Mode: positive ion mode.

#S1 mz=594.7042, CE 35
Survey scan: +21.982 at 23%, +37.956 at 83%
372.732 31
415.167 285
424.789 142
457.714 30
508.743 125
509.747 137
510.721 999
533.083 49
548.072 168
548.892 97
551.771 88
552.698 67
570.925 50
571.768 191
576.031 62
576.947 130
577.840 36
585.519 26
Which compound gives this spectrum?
Reads as inorganic or metal-containing ion. Retention 11.5 min.

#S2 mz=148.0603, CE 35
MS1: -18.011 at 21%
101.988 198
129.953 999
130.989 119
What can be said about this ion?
Ion formula probably C5H10NO4+. Much of the strong signal is not assigned to this ion. Retention 12.1 min.

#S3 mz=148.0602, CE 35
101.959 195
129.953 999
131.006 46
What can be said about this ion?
Ion formula probably C5H10NO4+. A better scan would help confirm this. Much of the strong signal is not assigned to this ion. Retention 12.1 min.

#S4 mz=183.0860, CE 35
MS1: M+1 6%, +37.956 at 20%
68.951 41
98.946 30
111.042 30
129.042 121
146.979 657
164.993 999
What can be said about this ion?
Composition C6H15O6+; not identified further. A better scan would help confirm this. Much of the strong signal is not assigned to this ion. Retention 12.2 min.

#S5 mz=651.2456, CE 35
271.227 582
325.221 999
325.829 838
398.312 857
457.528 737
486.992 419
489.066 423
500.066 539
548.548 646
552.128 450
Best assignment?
[M+NH4]+ of C23H39NO19; a weak lead is Glycan 3'-Sialyllactose, CC(=O)NC1C(O)CC(OC2C(O)C(CO)OC(OC3C(CO)OC(O)C(O)C3O)C2O)(C(=O)O)OC1C(O)C(O)CO or something close to it. Much of the strong signal is not assigned to this ion. Retention 12.5 min.

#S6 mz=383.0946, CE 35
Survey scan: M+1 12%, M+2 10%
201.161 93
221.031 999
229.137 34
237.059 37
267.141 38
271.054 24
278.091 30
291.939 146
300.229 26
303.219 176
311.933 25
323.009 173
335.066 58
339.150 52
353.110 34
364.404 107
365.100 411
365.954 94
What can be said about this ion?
Ion formula probably C12H24KO11+. This ion alone may not settle the call. Much of the strong signal is not assigned to this ion. Retention 12.6 min.

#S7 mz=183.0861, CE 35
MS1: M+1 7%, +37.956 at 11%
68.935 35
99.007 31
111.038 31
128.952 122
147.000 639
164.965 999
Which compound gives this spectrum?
Ion formula probably C6H15O6+. Much of the strong signal is not assigned to this ion. Retention 12.7 min.

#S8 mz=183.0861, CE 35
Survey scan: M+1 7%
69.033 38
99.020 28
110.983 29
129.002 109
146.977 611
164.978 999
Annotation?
Reads as inorganic or metal-containing ion. A better scan would help confirm this. Retention 12.8 min.

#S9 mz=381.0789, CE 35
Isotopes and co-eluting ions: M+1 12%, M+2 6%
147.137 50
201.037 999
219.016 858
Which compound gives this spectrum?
Reads as inorganic or metal-containing ion. A better scan would help confirm this. Retention 13.2 min.

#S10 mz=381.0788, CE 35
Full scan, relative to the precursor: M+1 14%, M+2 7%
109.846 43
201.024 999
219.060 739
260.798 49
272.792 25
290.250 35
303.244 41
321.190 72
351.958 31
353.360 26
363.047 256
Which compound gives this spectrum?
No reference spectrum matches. Candidate ion formulas, none certain: C13H23N2O5P2S+ (56% of fragment height). Retention 13.7 min.

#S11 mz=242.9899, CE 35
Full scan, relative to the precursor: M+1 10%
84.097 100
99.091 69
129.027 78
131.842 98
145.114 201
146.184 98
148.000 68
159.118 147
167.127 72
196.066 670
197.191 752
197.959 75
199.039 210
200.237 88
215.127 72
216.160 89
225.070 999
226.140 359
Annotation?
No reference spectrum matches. No confident formula. Retention 14.3 min.

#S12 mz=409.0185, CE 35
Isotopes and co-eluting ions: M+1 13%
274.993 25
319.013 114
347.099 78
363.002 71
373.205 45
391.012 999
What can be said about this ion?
Reads as inorganic or metal-containing ion. A better scan would help confirm this. Retention 14.9 min.

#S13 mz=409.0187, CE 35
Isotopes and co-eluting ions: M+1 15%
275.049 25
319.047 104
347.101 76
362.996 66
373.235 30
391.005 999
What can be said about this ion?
Reads as inorganic or metal-containing ion. A better scan would help confirm this. Retention 15.0 min.

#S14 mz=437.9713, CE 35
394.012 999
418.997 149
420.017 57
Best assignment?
Reads as inorganic or metal-containing ion. A better scan would help confirm this. Retention 15.0 min.

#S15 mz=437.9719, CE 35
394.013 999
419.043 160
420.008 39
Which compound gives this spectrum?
Reads as inorganic or metal-containing ion. A better scan would help confirm this. Retention 15.1 min.

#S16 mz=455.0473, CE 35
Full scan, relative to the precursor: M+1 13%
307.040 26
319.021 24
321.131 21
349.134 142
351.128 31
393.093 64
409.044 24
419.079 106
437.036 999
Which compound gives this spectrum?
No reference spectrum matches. Candidate ion formulas, none certain: C22H12N2NaO8+ (48% of fragment height). Top candidate: [M+Na]+ of C22H12N2O8. Mass differences fit H2O to 437.036. Retention 15.2 min.

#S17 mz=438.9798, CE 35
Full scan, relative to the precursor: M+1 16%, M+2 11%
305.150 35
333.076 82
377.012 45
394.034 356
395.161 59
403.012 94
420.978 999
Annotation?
Reads as inorganic or metal-containing ion. A better scan would help confirm this. Retention 15.3 min.

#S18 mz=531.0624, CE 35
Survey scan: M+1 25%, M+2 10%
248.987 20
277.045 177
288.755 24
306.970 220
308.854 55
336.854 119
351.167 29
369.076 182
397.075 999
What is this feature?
Reads as inorganic or metal-containing ion. A better scan would help confirm this. Retention 15.9 min.

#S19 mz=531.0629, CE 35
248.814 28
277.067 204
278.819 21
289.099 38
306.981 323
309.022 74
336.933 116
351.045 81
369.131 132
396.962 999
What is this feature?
Reads as inorganic or metal-containing ion. Retention 16.0 min.

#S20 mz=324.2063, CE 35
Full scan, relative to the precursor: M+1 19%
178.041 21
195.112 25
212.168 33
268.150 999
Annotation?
Ion formula probably C20H26N3O+. A better scan would help confirm this. Much of the strong signal is not assigned to this ion. Retention 16.2 min.

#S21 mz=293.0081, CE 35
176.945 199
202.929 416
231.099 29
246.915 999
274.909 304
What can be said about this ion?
Reads as inorganic or metal-containing ion. A better scan would help confirm this. Retention 16.2 min.

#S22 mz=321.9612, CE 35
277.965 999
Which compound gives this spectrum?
Reads as inorganic or metal-containing ion. Retention 16.2 min.

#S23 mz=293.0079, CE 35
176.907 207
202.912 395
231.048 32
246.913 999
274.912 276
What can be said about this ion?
Reads as inorganic or metal-containing ion. Retention 16.3 min.

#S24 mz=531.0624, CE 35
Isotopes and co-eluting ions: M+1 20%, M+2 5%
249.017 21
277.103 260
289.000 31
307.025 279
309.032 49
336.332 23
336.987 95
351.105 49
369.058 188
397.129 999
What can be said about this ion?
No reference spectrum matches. Candidate ion formulas, none certain: C12H25N2O17P2+ (93% of fragment height). Retention 16.4 min.

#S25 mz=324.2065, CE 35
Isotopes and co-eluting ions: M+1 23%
195.035 26
212.148 35
268.182 999 C19H24O+•
Identity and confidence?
Ion formula probably C20H26N3O+. Retention 16.8 min.

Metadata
Listed for the study as a whole: Petroselinum crispum, blank sample
Mass spectrometer: LTQ-FT (Thermo Fisher Scientific)
Run details: cultivar: Paramount; organism: Petroselinum crispum; tissue: root; treatment: cultivation shelf grown, 34S labeled
Title: LC-MS analysis of parsley
